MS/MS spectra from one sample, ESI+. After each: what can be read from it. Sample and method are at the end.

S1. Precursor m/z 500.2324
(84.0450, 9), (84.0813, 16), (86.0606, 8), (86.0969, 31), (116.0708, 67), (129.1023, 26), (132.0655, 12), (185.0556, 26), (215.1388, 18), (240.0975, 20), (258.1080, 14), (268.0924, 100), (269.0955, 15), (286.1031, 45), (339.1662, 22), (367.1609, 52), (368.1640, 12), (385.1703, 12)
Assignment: Formula candidates: C25H34N5O4S+ (100% of fragment height). Small ions: 132.0655 C5H10NO3+, 129.1023 C6H13N2O+, 116.0708 C5H10NO2+, 86.0969 C5H12N+, 86.0606 C4H8NO+, 84.0813 C5H10N+, 84.0450 C4H6NO+. RT 1.5 min.

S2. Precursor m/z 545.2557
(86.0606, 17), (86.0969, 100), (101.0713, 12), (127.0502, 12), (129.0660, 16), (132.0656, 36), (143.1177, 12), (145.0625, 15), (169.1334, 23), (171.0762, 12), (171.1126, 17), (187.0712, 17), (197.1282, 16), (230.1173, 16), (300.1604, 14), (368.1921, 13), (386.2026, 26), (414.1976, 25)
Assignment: Small ions: 171.1126 C8H15N2O2+, 171.0762 C7H11N2O3+, 169.1334 C9H17N2O+, 143.1177 C7H15N2O+, 132.0656 C5H10NO3+, 129.0660 C5H9N2O2+, 127.0502 C5H7N2O2+, 101.0713 C4H9N2O+, 86.0969 C5H12N+, 86.0606 C4H8NO+. RT 1.3 min.

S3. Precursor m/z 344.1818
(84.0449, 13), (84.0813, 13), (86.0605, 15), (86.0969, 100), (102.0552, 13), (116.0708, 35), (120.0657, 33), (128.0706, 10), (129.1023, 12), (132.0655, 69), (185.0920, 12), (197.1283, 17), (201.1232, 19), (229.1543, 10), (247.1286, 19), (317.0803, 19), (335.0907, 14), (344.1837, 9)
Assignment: Tentative composition C15H26N3O6+. (p = 0.82). RT 1.4 min.
Fragment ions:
344.1837: C15H26N3O6+ (precursor)
247.1286: C10H19N2O5+ (C5H7NO lost)
229.1543: C11H21N2O3+
201.1232: C9H17N2O3+
197.1283: C10H17N2O2+
185.0920: C8H13N2O3+
132.0655: C5H10NO3+
129.1023: C6H13N2O+
128.0706: C6H10NO2+
120.0657: C4H10NO3+
116.0708: C5H10NO2+
102.0552: C4H8NO2+
86.0969: C5H12N+
86.0605: C4H8NO+
84.0813: C5H10N+
84.0449: C4H6NO+

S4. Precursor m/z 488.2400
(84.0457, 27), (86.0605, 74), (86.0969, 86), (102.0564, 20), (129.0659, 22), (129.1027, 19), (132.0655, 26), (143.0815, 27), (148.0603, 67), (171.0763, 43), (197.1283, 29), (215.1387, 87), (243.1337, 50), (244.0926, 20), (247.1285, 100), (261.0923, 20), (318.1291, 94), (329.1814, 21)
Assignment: Small ions: 171.0763 C7H11N2O3+, 143.0815 C6H11N2O2+, 132.0655 C5H10NO3+, 129.1027 C6H13N2O+, 129.0659 C5H9N2O2+, 86.0969 C5H12N+, 86.0605 C4H8NO+. RT 1.2 min.

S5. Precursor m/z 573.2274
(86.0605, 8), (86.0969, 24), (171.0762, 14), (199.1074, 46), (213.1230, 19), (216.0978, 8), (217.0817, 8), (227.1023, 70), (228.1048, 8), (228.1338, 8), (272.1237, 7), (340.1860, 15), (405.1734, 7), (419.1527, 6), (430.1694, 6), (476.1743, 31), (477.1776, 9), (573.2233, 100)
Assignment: Small ions: 171.0762 C7H11N2O3+, 86.0969 C5H12N+, 86.0605 C4H8NO+. RT 1.4 min.

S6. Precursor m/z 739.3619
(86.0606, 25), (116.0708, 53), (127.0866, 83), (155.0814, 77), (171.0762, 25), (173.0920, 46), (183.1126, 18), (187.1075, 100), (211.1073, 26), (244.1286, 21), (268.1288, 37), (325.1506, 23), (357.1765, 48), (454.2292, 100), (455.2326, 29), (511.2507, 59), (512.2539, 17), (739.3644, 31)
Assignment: Small ions: 173.0920 C7H13N2O3+, 171.0762 C7H11N2O3+, 155.0814 C7H11N2O2+, 127.0866 C6H11N2O+, 116.0708 C5H10NO2+, 86.0606 C4H8NO+. RT 1.5 min.

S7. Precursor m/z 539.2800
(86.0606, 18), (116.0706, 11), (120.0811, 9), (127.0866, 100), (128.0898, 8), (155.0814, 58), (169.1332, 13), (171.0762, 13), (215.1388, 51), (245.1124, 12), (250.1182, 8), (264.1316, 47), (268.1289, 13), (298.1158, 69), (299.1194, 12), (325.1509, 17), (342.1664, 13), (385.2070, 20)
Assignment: Small ions: 171.0762 C7H11N2O3+, 169.1332 C9H17N2O+, 155.0814 C7H11N2O2+, 127.0866 C6H11N2O+, 120.0811 C8H10N+, 116.0706 C5H10NO2+, 86.0606 C4H8NO+. RT 1.2 min.

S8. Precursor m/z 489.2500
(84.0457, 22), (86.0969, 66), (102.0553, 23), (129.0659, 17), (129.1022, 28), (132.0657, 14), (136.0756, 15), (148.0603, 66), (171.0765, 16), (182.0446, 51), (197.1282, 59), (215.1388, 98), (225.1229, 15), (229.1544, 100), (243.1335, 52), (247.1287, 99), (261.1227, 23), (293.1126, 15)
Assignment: Small ions: 171.0765 C7H11N2O3+, 136.0756 C8H10NO+, 132.0657 C5H10NO3+, 129.1022 C6H13N2O+, 129.0659 C5H9N2O2+, 102.0553 C4H8NO2+, 86.0969 C5H12N+. RT 1.3 min.

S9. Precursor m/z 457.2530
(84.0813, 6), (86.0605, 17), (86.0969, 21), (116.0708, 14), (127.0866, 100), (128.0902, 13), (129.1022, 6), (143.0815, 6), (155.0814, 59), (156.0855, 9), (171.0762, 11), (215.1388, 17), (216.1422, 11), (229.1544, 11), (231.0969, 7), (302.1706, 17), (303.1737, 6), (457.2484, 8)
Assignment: Small ions: 171.0762 C7H11N2O3+, 155.0814 C7H11N2O2+, 143.0815 C6H11N2O2+, 129.1022 C6H13N2O+, 127.0866 C6H11N2O+, 116.0708 C5H10NO2+, 86.0969 C5H12N+, 86.0605 C4H8NO+, 84.0813 C5H10N+. RT 1.6 min.

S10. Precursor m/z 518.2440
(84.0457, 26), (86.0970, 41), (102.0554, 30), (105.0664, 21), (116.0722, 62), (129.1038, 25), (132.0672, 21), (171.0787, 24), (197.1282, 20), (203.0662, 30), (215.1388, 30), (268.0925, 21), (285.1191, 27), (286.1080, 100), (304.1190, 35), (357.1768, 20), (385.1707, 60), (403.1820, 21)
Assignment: Small ions: 105.0664 C3H9N2O2+, 102.0554 C4H8NO2+, 86.0970 C5H12N+. RT 1.3 min.

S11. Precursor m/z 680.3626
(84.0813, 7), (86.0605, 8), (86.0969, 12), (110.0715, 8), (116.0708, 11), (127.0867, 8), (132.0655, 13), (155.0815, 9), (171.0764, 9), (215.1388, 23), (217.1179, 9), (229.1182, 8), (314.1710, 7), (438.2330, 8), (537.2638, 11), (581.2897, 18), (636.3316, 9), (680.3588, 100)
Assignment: Small ions: 171.0764 C7H11N2O3+, 155.0815 C7H11N2O2+, 132.0655 C5H10NO3+, 127.0867 C6H11N2O+, 116.0708 C5H10NO2+, 110.0715 C5H8N3+, 86.0969 C5H12N+, 86.0605 C4H8NO+, 84.0813 C5H10N+. RT 1.6 min.

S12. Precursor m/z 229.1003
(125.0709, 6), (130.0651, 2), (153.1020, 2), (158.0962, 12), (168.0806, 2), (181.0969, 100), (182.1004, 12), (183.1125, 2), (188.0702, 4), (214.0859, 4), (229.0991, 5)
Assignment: [M+H]+ of C10H16N2O2S; a weak lead is cyclo(methionylpropyl), CSCCC1NC(=O)C2CCCN2C1=O or something close to it. Likely class: Carboxylic acids and derivatives. (p = 0.64). RT 1.6 min.
Possible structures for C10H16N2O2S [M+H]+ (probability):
cyclo(methionylpropyl), CSCCC1NC(=O)C2CCCN2C1=O (0.64)
something else (0.36)
Fragment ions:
229.0991: C10H17N2O2S+ (precursor)
181.0969: C9H13N2O2+ (CH4S lost)
125.0709: C6H9N2O+

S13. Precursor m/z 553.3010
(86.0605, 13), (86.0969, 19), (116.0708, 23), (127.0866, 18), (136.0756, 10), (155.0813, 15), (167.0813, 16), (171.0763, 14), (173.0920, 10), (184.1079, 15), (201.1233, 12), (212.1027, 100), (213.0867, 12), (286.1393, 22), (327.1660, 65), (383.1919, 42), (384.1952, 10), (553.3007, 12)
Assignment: Formula candidates: C30H41N4O6+ (96% of fragment height). Small ions: 173.0920 C7H13N2O3+, 171.0763 C7H11N2O3+, 167.0813 C8H11N2O2+, 155.0813 C7H11N2O2+, 136.0756 C8H10NO+, 127.0866 C6H11N2O+, 116.0708 C5H10NO2+, 86.0969 C5H12N+, 86.0605 C4H8NO+. RT 1.5 min.

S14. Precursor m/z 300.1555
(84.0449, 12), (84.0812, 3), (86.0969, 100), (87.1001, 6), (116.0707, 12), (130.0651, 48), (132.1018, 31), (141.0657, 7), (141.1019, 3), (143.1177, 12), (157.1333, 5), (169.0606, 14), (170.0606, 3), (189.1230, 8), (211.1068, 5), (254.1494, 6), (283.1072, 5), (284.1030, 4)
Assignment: Likely formula C13H21N3O5 ([M+H]+, ion C13H22N3O5+). (p = 0.72). RT 1.6 min.
Possible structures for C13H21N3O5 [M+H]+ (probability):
CCC(C)C(NC(=O)CNC(=O)C1CCC(=O)N1)C(=O)O (in silico) (0.13)
something else (0.87)
Fragment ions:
254.1494: C12H20N3O3+ (CH2O2 lost)
211.1068: C10H15N2O3+ (C3H7NO2 lost)
189.1230: C8H17N2O3+
169.0606: C7H9N2O3+
157.1333: C8H17N2O+
143.1177: C7H15N2O+
141.0657: C6H9N2O2+
132.1018: C6H14NO2+
130.0651: C9H8N+
116.0707: C5H10NO2+
86.0969: C5H12N+
84.0449: C4H6NO+

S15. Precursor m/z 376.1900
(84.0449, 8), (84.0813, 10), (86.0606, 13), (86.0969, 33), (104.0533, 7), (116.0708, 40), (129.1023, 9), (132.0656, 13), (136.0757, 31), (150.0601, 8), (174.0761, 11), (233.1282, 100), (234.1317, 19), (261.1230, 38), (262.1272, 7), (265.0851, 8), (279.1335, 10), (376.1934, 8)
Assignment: Formula candidates: C16H30N3O5S+ (93% of fragment height). If right, neutral C16H29N3O5S, [M+H]+. Under C16H30N3O5S+: peaks explained: 279.1335 C14H19N2O4+, 265.0851 C9H17N2O5S+, 261.1230 C14H17N2O3+, 233.1282 C13H17N2O2+, 174.0761 C7H12NO4+, 136.0757 C8H10NO+, 132.0656 C5H10NO3+, 129.1023 C6H13N2O+, 116.0708 C5H10NO2+, 104.0533 C4H10NS+, 86.0969 C5H12N+, 86.0606 C4H8NO+, 84.0813 C5H10N+, 84.0449 C4H6NO+. RT 1.5 min.

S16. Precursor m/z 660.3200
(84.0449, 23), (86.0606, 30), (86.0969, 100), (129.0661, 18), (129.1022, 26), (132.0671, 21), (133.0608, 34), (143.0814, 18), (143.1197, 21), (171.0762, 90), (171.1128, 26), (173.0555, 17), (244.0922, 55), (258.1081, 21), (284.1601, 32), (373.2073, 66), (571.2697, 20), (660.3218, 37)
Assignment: Likely formula C27H45N7O12 ([M+H]+, ion C27H46N7O12+). This scan alone may not settle the call. (p = 0.86). RT 1.4 min.
Fragment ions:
660.3218: C27H46N7O12+ (precursor)
284.1601: C13H22N3O4+
258.1081: C10H16N3O5+
244.0922: C9H14N3O5+
173.0555: C6H9N2O4+
171.1128: C8H15N2O2+
171.0762: C7H11N2O3+
143.0814: C6H11N2O2+
133.0608: C4H9N2O3+
129.1022: C6H13N2O+
129.0661: C5H9N2O2+
86.0969: C5H12N+
86.0606: C4H8NO+
84.0449: C4H6NO+

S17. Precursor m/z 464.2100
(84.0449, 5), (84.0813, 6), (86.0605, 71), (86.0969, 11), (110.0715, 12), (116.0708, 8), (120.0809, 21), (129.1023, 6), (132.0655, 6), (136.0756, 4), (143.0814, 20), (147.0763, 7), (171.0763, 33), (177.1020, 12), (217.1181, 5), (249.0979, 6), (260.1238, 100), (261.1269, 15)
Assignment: Small ions: 171.0763 C7H11N2O3+, 147.0763 C5H11N2O3+, 143.0814 C6H11N2O2+, 132.0655 C5H10NO3+, 129.1023 C6H13N2O+, 120.0809 C8H10N+, 116.0708 C5H10NO2+, 110.0715 C5H8N3+, 86.0969 C5H12N+, 86.0605 C4H8NO+, 84.0813 C5H10N+. RT 1.5 min.

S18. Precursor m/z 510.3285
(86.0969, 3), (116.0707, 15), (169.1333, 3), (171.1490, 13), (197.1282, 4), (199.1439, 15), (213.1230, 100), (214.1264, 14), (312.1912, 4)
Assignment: Likely CC(C)C(N)C(=O)NC(C(=O)NC(C(=O)N1CCCC1C(=O)N1CCCC1C(=O)O)C(C)C)C(C)C or a close isomer (C25H43N5O6, [M+H]+). Likely class: Polypeptides. (p = 0.78). RT 1.6 min.
Possible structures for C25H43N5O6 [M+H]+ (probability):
CC(C)C(N)C(=O)NC(C(=O)NC(C(=O)N1CCCC1C(=O)N1CCCC1C(=O)O)C(C)C)C(C)C (0.78)
something else (0.22)
Fragment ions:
213.1230: C10H17N2O3+
199.1439: C10H19N2O2+
197.1282: C10H17N2O2+
171.1490: C9H19N2O+
116.0707: C5H10NO2+

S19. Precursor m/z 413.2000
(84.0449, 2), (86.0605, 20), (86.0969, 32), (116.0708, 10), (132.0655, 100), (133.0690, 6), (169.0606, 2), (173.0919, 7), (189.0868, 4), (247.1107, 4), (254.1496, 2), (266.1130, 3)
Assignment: Small ions: 173.0919 C7H13N2O3+, 132.0655 C5H10NO3+, 116.0708 C5H10NO2+, 86.0969 C5H12N+, 86.0605 C4H8NO+. RT 1.5 min.

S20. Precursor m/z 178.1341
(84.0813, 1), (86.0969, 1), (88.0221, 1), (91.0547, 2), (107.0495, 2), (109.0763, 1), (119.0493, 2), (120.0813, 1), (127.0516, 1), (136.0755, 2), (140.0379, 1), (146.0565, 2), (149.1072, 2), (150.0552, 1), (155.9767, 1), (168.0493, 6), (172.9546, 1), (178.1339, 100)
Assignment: Small ions: 149.1072 C9H13N2+, 120.0813 C8H10N+, 109.0763 C6H9N2+, 107.0495 C7H7O+, 91.0547 C7H7+, 84.0813 C5H10N+. RT 1.2 min.

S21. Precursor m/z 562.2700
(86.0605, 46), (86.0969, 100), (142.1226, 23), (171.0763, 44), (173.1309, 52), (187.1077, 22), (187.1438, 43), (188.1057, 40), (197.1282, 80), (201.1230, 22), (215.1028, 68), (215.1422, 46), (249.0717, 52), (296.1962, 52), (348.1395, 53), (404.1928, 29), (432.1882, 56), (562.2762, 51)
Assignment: Small ions: 171.0763 C7H11N2O3+, 142.1226 C8H16NO+, 86.0969 C5H12N+, 86.0605 C4H8NO+. RT 1.2 min.

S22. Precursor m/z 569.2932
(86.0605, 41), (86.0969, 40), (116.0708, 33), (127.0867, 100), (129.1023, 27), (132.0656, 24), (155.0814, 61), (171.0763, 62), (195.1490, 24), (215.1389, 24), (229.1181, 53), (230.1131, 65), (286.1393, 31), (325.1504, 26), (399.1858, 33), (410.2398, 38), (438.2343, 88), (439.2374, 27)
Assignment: Likely formula C25H40N6O9 ([M+H]+, ion C25H41N6O9+). This scan alone may not settle the call. (p = 0.82). RT 1.5 min.
Possible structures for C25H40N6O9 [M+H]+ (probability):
CC(C)CC(NC(=O)CN)C(=O)N1CC(O)CC1C(=O)NCC(=O)N1CCCC1C(=O)N1CC(O)CC1C(=O)O (in silico) (0.07)
CCC(C)C(NC(=O)CN)C(=O)N1CC(O)CC1C(=O)NCC(=O)N1CCCC1C(=O)N1CC(O)CC1C(=O)O (in silico) (0.03)
something else (0.90)
Fragment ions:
438.2343: C20H32N5O6+
286.1393: C12H20N3O5+
230.1131: C9H16N3O4+
229.1181: C10H17N2O4+
215.1389: C10H19N2O3+
195.1490: C11H19N2O+
171.0763: C7H11N2O3+
155.0814: C7H11N2O2+
132.0656: C5H10NO3+
129.1023: C6H13N2O+
127.0867: C6H11N2O+
116.0708: C5H10NO2+
86.0969: C5H12N+
86.0605: C4H8NO+

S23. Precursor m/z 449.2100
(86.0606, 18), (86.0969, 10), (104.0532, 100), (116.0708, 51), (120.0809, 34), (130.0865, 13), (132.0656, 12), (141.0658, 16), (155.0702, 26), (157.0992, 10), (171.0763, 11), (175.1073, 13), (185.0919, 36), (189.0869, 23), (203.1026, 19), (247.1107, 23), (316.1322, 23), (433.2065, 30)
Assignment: Formula candidates: C23H33N2O5S+ (91% of fragment height). If right, neutral C23H32N2O5S, [M+H]+. Under C23H33N2O5S+: main product ions: 316.1322 C21H18NO2+, 247.1107 C10H19N2O3S+, 203.1026 C8H15N2O4+, 189.0869 C7H13N2O4+, 185.0919 C8H13N2O3+, 175.1073 C7H15N2O3+, 171.0763 C7H11N2O3+, 155.0702 C8H11O3+, 141.0658 C6H9N2O2+, 132.0656 C5H10NO3+, 130.0865 C6H12NO2+, 120.0809 C8H10N+, 116.0708 C5H10NO2+, 104.0532 C4H10NS+, 86.0969 C5H12N+, 86.0606 C4H8NO+. RT 1.2 min.

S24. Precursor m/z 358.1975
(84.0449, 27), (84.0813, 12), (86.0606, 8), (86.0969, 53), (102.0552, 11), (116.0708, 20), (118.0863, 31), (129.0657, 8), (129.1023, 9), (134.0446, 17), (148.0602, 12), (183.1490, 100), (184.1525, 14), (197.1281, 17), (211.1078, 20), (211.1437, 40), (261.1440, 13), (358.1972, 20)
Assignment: Tentative composition C16H28N3O6+. (p = 0.59). RT 1.4 min.
Fragment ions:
358.1972: C16H28N3O6+ (precursor)
261.1440: C11H21N2O5+ (C5H7NO lost)
211.1437: C11H19N2O2+
211.1078: C10H15N2O3+
197.1281: C10H17N2O2+
183.1490: C10H19N2O+
148.0602: C5H10NO4+
134.0446: C4H8NO4+
129.1023: C6H13N2O+
129.0657: C5H9N2O2+
118.0863: C5H12NO2+
116.0708: C5H10NO2+
102.0552: C4H8NO2+
86.0969: C5H12N+
86.0606: C4H8NO+
84.0813: C5H10N+
84.0449: C4H6NO+

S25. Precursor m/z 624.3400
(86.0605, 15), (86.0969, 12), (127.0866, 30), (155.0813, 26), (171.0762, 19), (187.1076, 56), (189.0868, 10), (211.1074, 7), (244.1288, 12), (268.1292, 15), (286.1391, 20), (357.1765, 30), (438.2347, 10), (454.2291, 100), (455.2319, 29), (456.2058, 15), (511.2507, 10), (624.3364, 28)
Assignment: Small ions: 171.0762 C7H11N2O3+, 155.0813 C7H11N2O2+, 127.0866 C6H11N2O+, 86.0969 C5H12N+, 86.0605 C4H8NO+. RT 1.5 min.

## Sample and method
Organism: Rothia sp.
Mass spectrometer: Q-Exactive
Preparation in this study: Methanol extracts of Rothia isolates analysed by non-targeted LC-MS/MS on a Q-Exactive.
Strain: isolate 32
Extract: methanol
Data set: Rothia Isolates
